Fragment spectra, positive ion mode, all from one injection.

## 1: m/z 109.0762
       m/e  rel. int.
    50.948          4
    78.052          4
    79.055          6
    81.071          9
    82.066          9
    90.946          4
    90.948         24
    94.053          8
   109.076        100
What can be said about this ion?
Likely formula C6H8N2 ([M+H]+, ion C6H9N2+). RT 31 s.

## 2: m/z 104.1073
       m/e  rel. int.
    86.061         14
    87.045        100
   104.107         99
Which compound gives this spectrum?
Ion formula probably C5H14NO+. May be an in-source fragment. Much of the strong signal is not assigned to this ion. RT 42 s.

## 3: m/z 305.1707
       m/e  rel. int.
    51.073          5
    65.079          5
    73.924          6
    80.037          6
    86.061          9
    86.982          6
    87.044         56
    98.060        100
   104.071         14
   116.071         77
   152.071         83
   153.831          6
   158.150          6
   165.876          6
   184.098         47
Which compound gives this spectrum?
Formula candidates: C13H25N2O6+ 0.78. The first would be C13H24N2O6 as [M+H]+. If C13H25N2O6+: fragment formulas: 152.071 C8H10NO2+, 116.071 C5H10NO2+, 104.071 C4H10NO2+, 98.060 C5H8NO+, 87.044 C4H7O2+, 86.061 C4H8NO+. RT 43 s.

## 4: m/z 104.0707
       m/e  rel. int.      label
    84.961          8
    86.037          2
    86.061         12 C4H8NO+ (loss of H2O)
    87.045        100 C4H7O2+ (loss of NH3)
    91.058          3
    96.939          2
What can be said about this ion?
Tentatively gamma-Aminobutyric acid, NCCCC(=O)O (C4H9NO2, [M+H]+). Confidence 0.61. RT 45 s.
Possible structures for C4H9NO2 [M+H]+ (probability): gamma-Aminobutyric acid, NCCCC(=O)O 0.61; something else 0.39

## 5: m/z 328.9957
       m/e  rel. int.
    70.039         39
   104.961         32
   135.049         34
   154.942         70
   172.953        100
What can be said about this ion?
Reads as inorganic or metal-containing ion. Confidence 0.65. RT 46 s.

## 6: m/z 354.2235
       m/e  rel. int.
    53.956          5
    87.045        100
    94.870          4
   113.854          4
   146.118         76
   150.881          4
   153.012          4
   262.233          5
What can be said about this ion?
Small ions: 146.118 C7H16NO2+, 87.045 C4H7O2+. RT 52 s.

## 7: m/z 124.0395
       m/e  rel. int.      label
    80.050         50 C5H6N+ (loss of CO2)
    81.070          3
    90.948          5
    95.049         36
    96.045         88 C5H6NO+ (loss of CO)
    97.098          2
   105.004         14
   105.046          9
   124.040        100 precursor
Annotation?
Tentatively nicotinic acid, O=C(O)c1cccnc1 (C6H5NO2, [M+H]+). Confidence 0.70. RT 84 s.
Possible structures for C6H5NO2 [M+H]+ (probability): nicotinic acid, O=C(O)c1cccnc1 0.70; Isonicotinic acid, O=C(O)c1ccncc1 0.09; something else 0.21

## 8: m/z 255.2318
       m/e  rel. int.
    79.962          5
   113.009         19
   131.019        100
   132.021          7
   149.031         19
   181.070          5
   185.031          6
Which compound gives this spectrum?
Ion formula probably C16H31O2+. Much of the strong signal is not assigned to this ion. RT 86 s.

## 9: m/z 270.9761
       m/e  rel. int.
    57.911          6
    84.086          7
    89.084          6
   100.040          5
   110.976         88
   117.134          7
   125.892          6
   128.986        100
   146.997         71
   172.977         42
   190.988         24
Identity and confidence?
Reads as inorganic or metal-containing ion. Confidence 0.80. RT 92 s.

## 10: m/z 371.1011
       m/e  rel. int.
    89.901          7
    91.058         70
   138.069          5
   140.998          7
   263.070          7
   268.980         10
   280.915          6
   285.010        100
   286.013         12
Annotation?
Reads as siloxane background ion. Confidence 0.95. RT 141 s.

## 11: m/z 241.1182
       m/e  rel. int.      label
    73.999          9
    81.867          9
    87.045        100  C4H7O2+
   155.083         37 C7H11N2O2+ (loss of C4H6O2)
   218.803          9
Annotation?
Likely formula C11H16N2O4 ([M+H]+, ion C11H17N2O4+). Confidence 0.80. RT 158 s.

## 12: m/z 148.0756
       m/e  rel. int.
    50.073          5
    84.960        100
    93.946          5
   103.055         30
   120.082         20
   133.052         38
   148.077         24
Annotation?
The ion is C9H10NO+. RT 243 s.

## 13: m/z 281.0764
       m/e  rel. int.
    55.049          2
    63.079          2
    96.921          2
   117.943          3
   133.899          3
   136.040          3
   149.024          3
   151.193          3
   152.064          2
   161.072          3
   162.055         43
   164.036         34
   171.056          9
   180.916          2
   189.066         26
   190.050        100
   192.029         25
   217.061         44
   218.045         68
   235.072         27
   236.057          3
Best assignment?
Losses from the precursor: CH2O2 to 235.072, CH2O2 + H2O to 217.061. Formula candidates: C12H13N2O6+ 0.86. The first would be C12H12N2O6 as [M+H]+. If C12H13N2O6+: assigned ions: 235.072 C11H11N2O4+, 218.045 C11H8NO4+, 217.061 C11H9N2O3+, 192.029 C9H6NO4+, 190.050 C10H8NO3+, 189.066 C10H9N2O2+, 171.056 C10H7N2O+, 162.055 C9H8NO2+. RT 245 s.

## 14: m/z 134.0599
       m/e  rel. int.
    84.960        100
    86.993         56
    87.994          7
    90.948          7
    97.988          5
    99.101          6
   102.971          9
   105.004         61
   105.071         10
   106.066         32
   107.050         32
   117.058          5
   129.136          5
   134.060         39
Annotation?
The ion is C8H8NO+. May be an in-source fragment. Much of the strong signal is not assigned to this ion. RT 245 s.

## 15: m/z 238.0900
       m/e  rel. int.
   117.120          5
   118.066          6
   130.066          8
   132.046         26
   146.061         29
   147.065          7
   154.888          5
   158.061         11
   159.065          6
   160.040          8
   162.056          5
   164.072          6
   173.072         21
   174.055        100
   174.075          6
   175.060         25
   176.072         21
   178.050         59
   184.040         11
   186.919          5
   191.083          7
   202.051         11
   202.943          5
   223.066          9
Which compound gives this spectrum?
Small ions: 130.066 C9H8N+, 118.066 C8H8N+. RT 245 s.

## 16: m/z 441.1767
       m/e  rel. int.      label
    58.011          4
   102.919          4
   162.056         20
   179.878          5
   204.066        100 C11H10NO3+
   220.107          5
   237.769          5
Annotation?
Ion formula probably C22H25N4O6+. Confidence 0.74. RT 247 s.

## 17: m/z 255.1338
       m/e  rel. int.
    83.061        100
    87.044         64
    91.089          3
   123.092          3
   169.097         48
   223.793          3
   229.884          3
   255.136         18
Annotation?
Small ions: 169.097 C8H13N2O2+, 87.044 C4H7O2+. RT 250 s.

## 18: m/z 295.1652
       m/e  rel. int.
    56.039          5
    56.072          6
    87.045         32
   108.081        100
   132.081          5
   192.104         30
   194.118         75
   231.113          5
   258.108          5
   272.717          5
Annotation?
Small ions: 132.081 C9H10N+, 108.081 C7H10N+. RT 257 s.

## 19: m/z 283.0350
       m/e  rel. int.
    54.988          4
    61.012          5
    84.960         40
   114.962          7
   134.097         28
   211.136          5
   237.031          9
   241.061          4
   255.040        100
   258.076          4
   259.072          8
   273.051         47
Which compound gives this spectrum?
Reads as calcium adduct ion (CaC8H11N4O5+). Confidence 0.64. RT 304 s.

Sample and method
MS platform: Thermo Fusion
Sample metadata: material: metabolite standards; run type: standard
Title: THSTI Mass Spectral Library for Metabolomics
